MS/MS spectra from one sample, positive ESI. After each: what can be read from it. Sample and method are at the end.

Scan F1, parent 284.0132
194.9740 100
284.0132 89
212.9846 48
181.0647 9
Reads as inorganic or metal-containing ion. Estimated probability 0.80. Observed at 76 s.

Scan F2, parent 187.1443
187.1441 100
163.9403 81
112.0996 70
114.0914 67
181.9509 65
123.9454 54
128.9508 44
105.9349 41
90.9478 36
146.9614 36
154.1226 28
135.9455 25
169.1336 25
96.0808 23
C9H19N2O2+; most likely C9H18N2O2 as [M+H]+. No structure assigned. Some main peaks are unassigned, so the spectrum may be mixed. Observed at 76 s.

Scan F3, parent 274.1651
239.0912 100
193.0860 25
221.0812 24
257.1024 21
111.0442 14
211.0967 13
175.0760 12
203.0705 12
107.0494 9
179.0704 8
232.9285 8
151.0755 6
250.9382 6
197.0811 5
Ion formula probably C13H24NO5+. This spectrum alone may not be enough to confirm it. Some main peaks are unassigned, so the spectrum may be mixed. Observed at 76 s.

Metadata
Sample origin: Marinobacter
Mass spectrometer: Q Exactive
Study design: Small molecules were examined in the inhibitory zone of Marinobacter cultures. Cultures appear to be grown with and without 3 mM iron, with A and B series replicates, and compared by LC-MS/MS.
Preparation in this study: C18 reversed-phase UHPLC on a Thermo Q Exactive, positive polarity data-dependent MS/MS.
Data set: Bacterial inhibitory zone exp 20190118
